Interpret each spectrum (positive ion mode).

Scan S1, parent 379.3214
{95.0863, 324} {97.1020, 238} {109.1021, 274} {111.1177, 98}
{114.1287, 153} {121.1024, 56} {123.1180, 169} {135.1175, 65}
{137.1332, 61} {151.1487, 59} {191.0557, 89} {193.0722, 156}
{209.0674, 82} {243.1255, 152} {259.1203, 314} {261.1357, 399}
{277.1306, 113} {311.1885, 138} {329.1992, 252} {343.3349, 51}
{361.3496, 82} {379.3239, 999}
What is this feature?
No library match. No formula scored well. Fragments with one fitting formula: 137.1332 C10H17+, 135.1175 C10H15+, 123.1180 C9H15+, 121.1024 C9H13+, 114.1287 C7H16N+, 111.1177 C8H15+, 109.1021 C8H13+, 97.1020 C7H13+, 95.0863 C7H11+. Retention 54.0 min.

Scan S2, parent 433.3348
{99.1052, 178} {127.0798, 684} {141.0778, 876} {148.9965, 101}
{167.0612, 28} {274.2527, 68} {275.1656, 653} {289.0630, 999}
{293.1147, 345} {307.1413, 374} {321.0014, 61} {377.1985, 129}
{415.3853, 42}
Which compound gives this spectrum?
Tentative composition C27H45O4+. Some main peaks are unassigned, so the spectrum may be mixed. Retention 54.2 min.

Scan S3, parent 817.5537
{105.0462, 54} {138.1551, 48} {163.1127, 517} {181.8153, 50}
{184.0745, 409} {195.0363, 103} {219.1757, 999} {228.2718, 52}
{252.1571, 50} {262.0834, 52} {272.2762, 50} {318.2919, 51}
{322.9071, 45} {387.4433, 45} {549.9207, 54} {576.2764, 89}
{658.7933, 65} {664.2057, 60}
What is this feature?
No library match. No formula scored well. Fragments with one fitting formula: 163.1127 C11H15O+, 105.0462 C6H5N2+. Retention 54.2 min.

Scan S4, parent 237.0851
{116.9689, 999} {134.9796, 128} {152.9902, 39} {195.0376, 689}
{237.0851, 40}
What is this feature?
Reads as calcium adduct ion (CaC8H21O3S+). Estimated probability 0.93. Retention 54.2 min.

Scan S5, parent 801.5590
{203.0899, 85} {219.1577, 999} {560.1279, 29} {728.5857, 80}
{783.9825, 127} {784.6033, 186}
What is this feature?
Tentative composition C48H73N4O6+. Another ion of the same compound would help confirm this. Retention 54.4 min.

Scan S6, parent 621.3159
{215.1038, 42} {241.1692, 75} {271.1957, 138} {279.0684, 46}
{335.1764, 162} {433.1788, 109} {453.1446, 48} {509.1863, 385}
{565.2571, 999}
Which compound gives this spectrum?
Ion formula C33H51O7P2+; adduct and structure open. This scan alone may not settle the call. Retention 54.4 min.

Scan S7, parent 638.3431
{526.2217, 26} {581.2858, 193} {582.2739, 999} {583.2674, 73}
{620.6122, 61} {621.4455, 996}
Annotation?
Tentative composition C33H54NO7P2+. Another ion of the same compound would help confirm this. Retention 54.4 min.

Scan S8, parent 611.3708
{443.1805, 156}[C28H28O3P+ (C12H24 lost)] {499.2436, 999}[C32H36O3P+ (C8H16 lost)] {555.3063, 213}[C36H44O3P+ (C4H8 lost)]
What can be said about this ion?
Tentative composition C40H52O3P+. Likely class: Benzene and substituted derivatives. Estimated probability 0.66. Retention 54.5 min.
Possible structures for C40H51O3P [M+H]+ (probability): CC(C)(C)c1ccc(OP(Oc2ccc(-c3ccccc3)cc2)Oc2ccc(C(C)(C)C)cc2C(C)(C)C)c(C(C)(C)C)c1 (in silico): 0.10 | other: 0.90

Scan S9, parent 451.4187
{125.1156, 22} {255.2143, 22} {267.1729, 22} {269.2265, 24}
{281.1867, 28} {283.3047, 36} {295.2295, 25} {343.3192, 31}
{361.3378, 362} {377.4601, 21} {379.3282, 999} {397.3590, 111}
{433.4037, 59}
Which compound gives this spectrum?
Ion formula C29H55O3+; adduct and structure open. This scan alone may not settle the call. Some main peaks are unassigned, so the spectrum may be mixed. Retention 54.6 min.

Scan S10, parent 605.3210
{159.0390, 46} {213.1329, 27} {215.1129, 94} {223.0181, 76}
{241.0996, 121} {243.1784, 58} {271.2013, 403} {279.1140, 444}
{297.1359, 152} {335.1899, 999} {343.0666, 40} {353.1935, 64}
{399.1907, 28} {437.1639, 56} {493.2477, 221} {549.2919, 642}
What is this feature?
Ion formula C33H51O6P2+; adduct and structure open. This scan alone may not settle the call. Retention 54.6 min.

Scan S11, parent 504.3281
{319.1117, 93}[C17H20O4P+ (C12H27N lost)] {375.1746, 999}[C21H28O4P+ (C8H19N lost)] {392.2085, 27} {431.2374, 624}[C25H36O4P+ (C4H11N lost)]
{487.3016, 158}[C29H44O4P+ (NH3 lost)]
What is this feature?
Tentative composition C29H47NO4P+. Estimated probability 0.59. Retention 54.6 min.
Possible structures for C29H43O4P [M+NH4]+ (probability): CC(C)(C)c1cc2c(c(C(C)(C)C)c1)OP(=O)(O)Oc1c(cc(C(C)(C)C)cc1C(C)(C)C)C2: 0.47 | other: 0.53

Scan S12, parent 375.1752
{263.0494, 926}[C13H12O4P+ (C8H16 lost)] {319.1122, 999}[C17H20O4P+ (C4H8 lost)] {375.1755, 304}[C21H28O4P+ (precursor)]
What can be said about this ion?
Tentative composition C21H28O4P+. Estimated probability 0.58. Retention 54.6 min.

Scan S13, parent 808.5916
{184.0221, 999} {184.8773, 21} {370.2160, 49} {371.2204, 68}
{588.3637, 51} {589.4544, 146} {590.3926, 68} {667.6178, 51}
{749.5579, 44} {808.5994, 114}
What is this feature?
Tentative composition C46H83NO8P+. Retention 54.8 min.

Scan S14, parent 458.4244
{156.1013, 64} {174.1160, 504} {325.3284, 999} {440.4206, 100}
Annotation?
Tentative composition C27H56NO4+. This scan alone may not settle the call. Retention 54.9 min.

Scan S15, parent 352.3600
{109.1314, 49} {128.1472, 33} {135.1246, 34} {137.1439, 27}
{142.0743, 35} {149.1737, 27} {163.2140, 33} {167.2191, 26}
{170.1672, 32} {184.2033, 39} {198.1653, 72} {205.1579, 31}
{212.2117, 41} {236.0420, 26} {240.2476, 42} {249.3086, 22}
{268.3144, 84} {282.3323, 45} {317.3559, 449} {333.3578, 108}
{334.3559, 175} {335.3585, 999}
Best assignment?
Tentative composition C23H46NO+. Estimated probability 0.57. Retention 55.0 min.

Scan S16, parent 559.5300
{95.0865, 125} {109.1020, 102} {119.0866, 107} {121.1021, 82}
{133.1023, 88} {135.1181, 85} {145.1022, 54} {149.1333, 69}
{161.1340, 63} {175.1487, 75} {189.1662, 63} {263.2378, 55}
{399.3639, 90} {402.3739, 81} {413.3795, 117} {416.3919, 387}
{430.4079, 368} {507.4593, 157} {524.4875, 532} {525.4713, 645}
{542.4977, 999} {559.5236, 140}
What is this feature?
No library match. No formula scored well. Fragments with one fitting formula: 161.1340 C12H17+, 149.1333 C11H17+, 145.1022 C11H13+, 135.1181 C10H15+, 133.1023 C10H13+, 121.1021 C9H13+, 119.0866 C9H11+, 109.1020 C8H13+, 95.0865 C7H11+. Retention 55.1 min.

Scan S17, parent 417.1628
{117.0109, 909} {147.0216, 239}[C5H8O3P+] {147.1178, 167}[C11H15+] {159.0218, 36}
{165.0323, 248} {181.0358, 22} {189.1656, 18} {199.0469, 28}
{210.9933, 61}[C5H9O5P2+] {215.0850, 37}[C10H16O3P+] {215.1445, 25} {223.0536, 32}
{229.0041, 212}[C5H11O6P2+ (C14H20 lost)] {279.1164, 32} {305.0359, 96}[C11H15O6P2+ (C8H16 lost)] {331.0885, 44}[C14H21O5P2+ (C5H10O lost)]
{361.0991, 262}[C15H23O6P2+ (C4H8 lost)] {387.1521, 40}[C18H29O5P2+ (CH2O lost)] {417.1616, 999}[C19H31O6P2+ (precursor)]
Best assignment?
[M+H]+ of C19H30O6P2; a weak lead is CC(C)(C)c1ccc(OP2OCC3(COP(O)OC3)CO2)c(C(C)(C)C)c1 or something close to it. Estimated probability 0.52. Retention 55.1 min.
Possible structures for C19H30O6P2 [M+H]+ (probability): CC(C)(C)c1ccc(OP2OCC3(COP(O)OC3)CO2)c(C(C)(C)C)c1: 0.35 | CC(C)(C)c1cccc(C(C)(C)C)c1OP1OCC2(COP(O)OC2)CO1 (in silico): 0.03 | other: 0.62

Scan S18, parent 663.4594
{439.2063, 119}[C26H32O4P+] {495.2697, 999}[C30H40O4P+ (C12H24 lost)] {551.3323, 896}[C34H48O4P+ (C8H16 lost)] {607.3951, 320}[C38H56O4P+ (C4H8 lost)]
Best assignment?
[M+H]+ of C42H63O4P, probably Tris(2,4-di-tert-butylphenyl)phosphate, CC(C)(C)c1ccc(OP(=O)(Oc2ccc(C(C)(C)C)cc2C(C)(C)C)Oc2ccc(C(C)(C)C)cc2C(C)(C)C)c(C(C)(C)C)c1. Likely class: Organic phosphoric acids and derivatives. Estimated probability 0.80. Retention 55.2 min.
Possible structures for C42H63O4P [M+H]+ (probability): Tris(2,4-di-tert-butylphenyl)phosphate, CC(C)(C)c1ccc(OP(=O)(Oc2ccc(C(C)(C)C)cc2C(C)(C)C)Oc2ccc(C(C)(C)C)cc2C(C)(C)C)c(C(C)(C)C)c1: 0.80 | tris(3,5-ditert-butylphenyl) phosphate, CC(C)(C)c1cc(OP(=O)(Oc2cc(C(C)(C)C)cc(C(C)(C)C)c2)Oc2cc(C(C)(C)C)cc(C(C)(C)C)c2)cc(C(C)(C)C)c1: 0.04 | other: 0.16

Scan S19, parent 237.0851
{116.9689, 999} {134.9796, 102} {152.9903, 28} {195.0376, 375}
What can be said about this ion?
Reads as calcium adduct ion (CaC8H21O3S+). Estimated probability 0.93. Retention 55.3 min.

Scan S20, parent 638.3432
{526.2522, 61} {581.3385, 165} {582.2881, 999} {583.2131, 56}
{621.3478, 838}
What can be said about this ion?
Tentative composition C33H54NO7P2+. Another ion of the same compound would help confirm this. Retention 55.5 min.

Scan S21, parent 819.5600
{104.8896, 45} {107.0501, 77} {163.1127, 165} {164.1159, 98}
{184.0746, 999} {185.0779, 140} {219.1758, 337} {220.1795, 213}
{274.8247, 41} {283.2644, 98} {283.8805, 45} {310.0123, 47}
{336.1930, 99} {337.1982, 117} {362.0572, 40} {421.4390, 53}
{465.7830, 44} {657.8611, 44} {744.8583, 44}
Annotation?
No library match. No formula scored well. Fragments with one fitting formula: 163.1127 C11H15O+, 107.0501 C7H7O+. Retention 55.5 min.

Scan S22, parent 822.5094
{164.0079, 57}[C4H3N3NaO3+] {184.0749, 65}[C10H11NNaO+] {219.1761, 117}[C15H23O+] {241.1586, 25}[C15H22NaO+]
{245.1534, 24}[C14H22NaO2+] {270.1852, 16}[C16H25NNaO+] {282.1488, 26}[C16H21NNaO2+] {325.1548, 49}[C17H22N2NaO3+]
{327.1704, 10} {330.1087, 9} {368.1613, 197}[C18H23N3NaO4+] {370.1770, 21}[C18H25N3NaO4+]
{382.1767, 44}[C19H25N3NaO4+] {386.1717, 141}[C18H25N3NaO5+] {548.2777, 13}[C29H39N3NaO6+] {586.3299, 294}[C33H45N3NaO5+]
{588.3441, 15}[C33H47N3NaO5+] {601.3533, 44} {604.3410, 131} {765.4385, 23}
{766.4462, 66}[C44H61N3NaO7+ (C4H8 lost)] {822.5098, 999}[C48H69N3NaO7+ (precursor)]
What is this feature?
C48H69N3NaO7+; most likely C48H69N3O7 as [M+Na]+. No structure assigned. Estimated probability 0.89. Retention 55.6 min.
Possible structures for C48H69N3O7 [M+Na]+ (probability): CC(C)(C)c1cc(Cn2c(=O)n(Cc3cc(C(C)(C)C)c(O)c(C(C)(C)C)c3)c(=O)n(Cc3cc(C(C)(C)C)c(O)c(C(C)(C)CO)c3)c2=O)cc(C(C)(C)C)c1O (in silico): 0.07 | CC(C)(C)c1cc(Cn2c(=O)n(Cc3cc(C(C)(C)C)c(O)c(C(C)(C)C)c3)c(=O)n(C(O)c3cc(C(C)(C)C)c(O)c(C(C)(C)C)c3)c2=O)cc(C(C)(C)C)c1O (in silico): 0.04 | CC(C)(C)c1cc(Cn2c(=O)n(Cc3cc(C(C)(C)C)c(O)c(C(C)(C)C)c3)c(=O)n(Cc3cc(C(C)(C)C)c(O)c(C(C)(C)C)c3O)c2=O)cc(C(C)(C)C)c1O (in silico): 0.04 | other: 0.85

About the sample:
Species: Mus musculus
Mass spectrometer: LTQ Orbitrap Velos
Preparation in this study: Lipid extraction from about 2x10^5 dendritic cells; LC-MS in positive ion mode on an LTQ Orbitrap Velos.
Run details: material: dendritic cells; method: lipidomics, positive mode, LTQ Orbitrap Velos; treatment: mock inoculum; time: 12 h
Dataset: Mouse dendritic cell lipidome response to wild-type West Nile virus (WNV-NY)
